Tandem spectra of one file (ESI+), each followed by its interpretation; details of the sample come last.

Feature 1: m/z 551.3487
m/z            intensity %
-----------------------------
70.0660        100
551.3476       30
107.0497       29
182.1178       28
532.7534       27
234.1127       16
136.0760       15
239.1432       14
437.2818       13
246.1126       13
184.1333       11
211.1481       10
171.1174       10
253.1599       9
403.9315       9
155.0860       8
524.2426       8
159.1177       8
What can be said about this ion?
Fragments with one fitting formula: 171.1174 C13H15+, 136.0760 C8H10NO+, 107.0497 C7H7O+. Observed at 14.1 min.

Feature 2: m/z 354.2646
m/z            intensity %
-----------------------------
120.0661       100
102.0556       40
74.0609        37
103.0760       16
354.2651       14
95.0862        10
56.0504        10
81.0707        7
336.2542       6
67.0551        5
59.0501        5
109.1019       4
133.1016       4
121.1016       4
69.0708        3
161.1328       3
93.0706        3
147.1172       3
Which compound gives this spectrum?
Likely formula C20H35NO4 ([M+H]+, ion C20H36NO4+). (p = 0.87). Observed at 14.1 min.

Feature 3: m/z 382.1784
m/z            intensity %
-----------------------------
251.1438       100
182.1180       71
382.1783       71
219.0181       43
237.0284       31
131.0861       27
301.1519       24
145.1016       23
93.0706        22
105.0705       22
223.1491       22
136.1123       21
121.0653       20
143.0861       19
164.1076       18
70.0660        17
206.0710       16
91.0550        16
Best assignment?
Fragments with one fitting formula: 145.1016 C11H13+, 131.0861 C10H11+, 93.0706 C7H9+. Observed at 14.2 min.

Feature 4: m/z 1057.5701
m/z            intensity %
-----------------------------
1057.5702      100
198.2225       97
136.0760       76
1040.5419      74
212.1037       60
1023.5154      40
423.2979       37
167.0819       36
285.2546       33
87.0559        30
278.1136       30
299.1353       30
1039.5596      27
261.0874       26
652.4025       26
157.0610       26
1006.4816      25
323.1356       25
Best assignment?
Mass differences fit H2O to 1039.5596. Tentatively C-15 iturin A, CCC(C)CCCCCCCCC1CC(=O)NC(CC(N)=O)C(=O)NC(Cc2ccc(O)cc2)C(=O)NC(CC(N)=O)C(=O)NC(CCC(N)=O)C(=O)N2CCCC2C(=O)NC(CC(N)=O)C(=O)NC(CO)C(=O)N1 or a related isomer (C49H76N12O14, [M+H]+). (p = 0.51). Observed at 14.2 min.
Candidates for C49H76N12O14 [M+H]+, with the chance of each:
- Iturin A-4, CC(C)CCCCCCCCCC1CC(O)=NC(CC(N)=O)C(O)=NC(Cc2ccc(O)cc2)C(O)=NC(CC(N)=O)C(O)=NC(CCC(N)=O)C(=O)N2CCCC2C(O)=NC(CC(N)=O)C(O)=NC(CO)C(O)=N1, p=0.16
- C-15 iturin A, CCC(C)CCCCCCCCC1CC(=O)NC(CC(N)=O)C(=O)NC(Cc2ccc(O)cc2)C(=O)NC(CC(N)=O)C(=O)NC(CCC(N)=O)C(=O)N2CCCC2C(=O)NC(CC(N)=O)C(=O)NC(CO)C(=O)N1, p=0.06
- something else, p=0.78

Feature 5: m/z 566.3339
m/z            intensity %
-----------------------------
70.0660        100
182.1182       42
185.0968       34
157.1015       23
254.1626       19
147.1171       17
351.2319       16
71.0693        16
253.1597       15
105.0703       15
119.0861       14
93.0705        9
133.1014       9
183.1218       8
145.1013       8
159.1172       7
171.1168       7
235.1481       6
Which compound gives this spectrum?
Fragments with one fitting formula: 157.1015 C12H13+, 147.1171 C11H15+, 105.0703 C8H9+. Observed at 14.2 min.

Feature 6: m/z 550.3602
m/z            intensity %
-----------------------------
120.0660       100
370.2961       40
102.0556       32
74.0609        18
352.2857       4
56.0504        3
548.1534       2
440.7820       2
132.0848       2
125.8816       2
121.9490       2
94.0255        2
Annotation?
Mass differences fit C6H12O6 to 370.2961. Likely formula C27H51NO10 ([M+H]+, ion C27H52NO10+). (p = 0.86). Observed at 14.2 min.

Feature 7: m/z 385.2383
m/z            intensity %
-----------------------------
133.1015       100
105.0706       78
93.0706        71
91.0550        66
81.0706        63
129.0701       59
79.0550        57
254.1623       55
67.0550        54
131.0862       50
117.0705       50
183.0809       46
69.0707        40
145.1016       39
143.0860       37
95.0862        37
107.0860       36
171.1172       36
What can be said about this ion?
Fragments with one fitting formula: 133.1015 C10H13+, 105.0706 C8H9+, 93.0706 C7H9+. Observed at 14.2 min.

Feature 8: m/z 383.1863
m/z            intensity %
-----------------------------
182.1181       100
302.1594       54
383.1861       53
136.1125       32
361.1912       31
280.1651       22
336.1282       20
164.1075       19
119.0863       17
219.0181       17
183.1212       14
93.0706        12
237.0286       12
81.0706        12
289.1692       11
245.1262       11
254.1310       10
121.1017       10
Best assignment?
Fragments with one fitting formula: 164.1075 C10H14NO+, 136.1125 C9H14N+, 119.0863 C9H11+. Observed at 14.2 min.

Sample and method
Species: Bacillus amyloliquefaciens
Mass spectrometer: Q Exactive
Preparation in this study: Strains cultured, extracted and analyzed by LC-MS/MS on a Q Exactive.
Strain: GZYCT-4
Study: Tiny Earth JGI strains Batch 1
Accession: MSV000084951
